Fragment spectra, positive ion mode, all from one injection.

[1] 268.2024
> 57.070 3
> 80.948 1
> 81.045 18 C4H5N2+ loss of C10H21NO2
> 81.070 2
> 82.048 1
> 91.889 2
> 95.061 8 C5H7N2+ loss of C9H19NO2
> 107.061 14 C6H7N2+ loss of C8H19NO2
> 109.102 1
> 124.087 22 C6H10N3+ loss of C8H16O2
> 125.071 32 C6H9N2O+ loss of C8H17NO
> 126.075 2
> 132.077 3
> 139.112 1
> 141.024 1
> 142.098 22 C6H12N3O+ loss of C8H14O
> 250.192 100 C14H24N3O+ loss of H2O
> 251.195 17
> 252.172 2
> 259.129 1
> 268.202 45 precursor
Result: Tentatively CCCCCCCC(=O)NC(CO)Cc1cnc[nH]1 (C14H25N3O2, [M+H]+). Eluted at 169 s.
Possible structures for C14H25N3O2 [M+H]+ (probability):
0.63 CCCCCCCC(=O)NC(CO)Cc1cnc[nH]1
0.37 none of these

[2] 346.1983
> 55.055 4
> 70.066 12 C4H8N+
> 72.081 56 C4H10N+
> 80.948 8
> 84.081 7 C5H10N+
> 86.097 45 C5H12N+
> 91.889 6
> 105.034 4
> 109.071 4
> 118.021 4
> 120.081 5 C8H10N+
> 127.087 9 C6H11N2O+
> 132.102 8 C6H14NO2+
> 141.103 4 C7H13N2O+
> 142.087 9 C7H12NO2+
> 143.118 4 C7H15N2O+
> 155.118 4 C8H15N2O+ loss of C7H13NO5
> 157.076 9 C10H9N2+ loss of C5H19NO6
> 179.071 8 C10H11O3+ loss of C5H17N3O3
> 186.124 8 C8H16N3O2+ loss of C7H12O4
> 187.108 100 C8H15N2O3+ loss of C7H13NO3
> 188.112 9
> 200.140 7 C9H18N3O2+ loss of C6H10O4
> 201.124 25 C9H17N2O3+ loss of C6H11NO3
> 203.082 25
> 214.119 5 C9H16N3O3+ loss of C6H12O3
> 215.103 17 C9H15N2O4+ loss of C6H13NO2
> 241.088 4
> 280.320 4
> 281.923 4
Result: [M+H]+ of C15H27N3O6; a weak lead is Asp-Val-Leu, CC(C)CC(NC(=O)C(NC(=O)C(N)CC(=O)O)C(C)C)C(=O)O or something close to it. Eluted at 128 s.
Possible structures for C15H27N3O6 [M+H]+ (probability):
0.29 Asp-Val-Leu, CC(C)CC(NC(=O)C(NC(=O)C(N)CC(=O)O)C(C)C)C(=O)O
0.12 Asp-Val-Ile, CCC(C)C(NC(=O)C(NC(=O)C(N)CC(=O)O)C(C)C)C(=O)O
0.59 none of these

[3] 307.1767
> 70.066 13 C4H8N+
> 72.081 11 C4H10N+
> 84.081 21 C5H10N+
> 85.084 7
> 86.097 18 C5H12N+
> 88.918 5
> 91.889 9
> 114.103 20 C5H12N3+ loss of C10H11NO3
> 115.087 10 C5H11N2O+ loss of C10H12N2O2
> 116.071 5 C5H10NO2+ loss of C10H13N3O
> 121.102 6 C9H13+ loss of C6H10N4O3
> 135.901 7
> 141.042 7
> 177.055 100 C10H9O3+ loss of C5H14N4
> 178.058 12
> 178.159 14 C12H20N+ loss of C3H3N3O3
> 203.107 7 C13H15O2+ loss of C2H8N4O
> 248.129 11 C14H18NO3+ loss of CH5N3
> 290.150 13 C15H20N3O3+ loss of NH3
> 307.177 87 precursor
Result: Likely Feruloyl agmatine, COc1cc(C=CC(=O)NCCCCNC(=N)N)ccc1O or a close isomer (C15H22N4O3, [M+H]+). Eluted at 143 s.
Possible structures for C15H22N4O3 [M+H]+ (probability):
0.43 Feruloyl agmatine, COc1cc(C=CC(=O)NCCCCNC(=N)N)ccc1O
0.57 none of these

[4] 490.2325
> 60.084 4
> 69.049 5
> 70.066 6 C4H8N+
> 86.097 15 C5H12N+
> 91.888 7
> 91.890 6
> 102.035 5 C7H4N+
> 102.109 5
> 115.039 4 C5H7O3+
> 120.081 5 C8H10N+
> 152.856 5
> 163.039 100 C9H7O3+
> 179.071 7 C10H11O3+
> 181.134 5 C10H17N2O+
> 185.823 5
> 196.085 6 C10H11N3Na+
> 197.786 5
> 201.125 6 C12H18NaO+
> 353.938 6
> 490.232 19 precursor
Result: [M+Na]+ of C26H33N3O5; a weak lead is COc1cc(C=CC(=O)NCCCCN(CCCN)C(=O)C=Cc2ccc(O)cc2)ccc1O or something close to it. This ion alone may not settle the call. Eluted at 169 s.

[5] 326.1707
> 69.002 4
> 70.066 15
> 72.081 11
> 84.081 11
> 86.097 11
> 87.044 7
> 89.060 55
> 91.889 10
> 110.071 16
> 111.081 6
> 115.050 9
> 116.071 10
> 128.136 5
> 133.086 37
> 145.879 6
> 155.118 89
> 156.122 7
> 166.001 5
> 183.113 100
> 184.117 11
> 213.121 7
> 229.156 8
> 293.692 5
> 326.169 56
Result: Low-mass fragments fit 155.118 C8H15N2O+, 133.086 C6H13O3+, 116.071 C5H10NO2+, 115.050 C4H7N2O2+, 111.081 C7H11O+, 110.071 C5H8N3+, 89.060 C4H9O2+, 87.044 C4H7O2+, 86.097 C5H12N+, 84.081 C5H10N+, 72.081 C4H10N+, 70.066 C4H8N+. Eluted at 134 s.

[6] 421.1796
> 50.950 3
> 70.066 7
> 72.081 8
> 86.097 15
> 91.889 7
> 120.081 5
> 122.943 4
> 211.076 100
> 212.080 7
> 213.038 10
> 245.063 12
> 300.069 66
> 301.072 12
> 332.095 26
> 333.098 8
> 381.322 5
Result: Low-mass fragments fit 120.081 C8H10N+, 86.097 C5H12N+, 72.081 C4H10N+, 70.066 C4H8N+. Tentative formulas, best first: C21H29N2O5S+ 0.41. Eluted at 155 s.

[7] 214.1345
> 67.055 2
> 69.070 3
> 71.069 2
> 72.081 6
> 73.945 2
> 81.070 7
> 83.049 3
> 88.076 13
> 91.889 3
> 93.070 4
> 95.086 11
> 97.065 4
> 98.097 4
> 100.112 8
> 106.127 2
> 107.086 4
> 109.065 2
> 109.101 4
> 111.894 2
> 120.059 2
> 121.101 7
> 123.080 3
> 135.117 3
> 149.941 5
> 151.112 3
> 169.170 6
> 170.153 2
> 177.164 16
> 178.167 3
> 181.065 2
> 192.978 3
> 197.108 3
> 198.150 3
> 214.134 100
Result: Ion formula probably C13H16N3+. The call may need more than this one scan. Eluted at 180 s.

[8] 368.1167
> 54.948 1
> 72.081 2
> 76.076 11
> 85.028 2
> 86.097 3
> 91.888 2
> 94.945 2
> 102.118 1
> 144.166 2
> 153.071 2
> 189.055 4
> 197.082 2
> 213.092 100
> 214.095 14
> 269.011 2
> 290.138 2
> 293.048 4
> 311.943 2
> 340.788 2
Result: Tentative formulas, best first: C17H22NO6S+ 0.60. Top candidate: [M+H]+ of C17H21NO6S. If C17H22NO6S+: fragment formulas: 213.092 C14H13O2+, 76.076 C3H10NO+. Eluted at 170 s.

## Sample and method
Organism or sample type: Homo sapiens
Acquired on: Q Exactive
Preparation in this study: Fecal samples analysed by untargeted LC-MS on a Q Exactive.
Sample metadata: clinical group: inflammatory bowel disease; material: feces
Data set: IBD Stool Samples Metabolomics
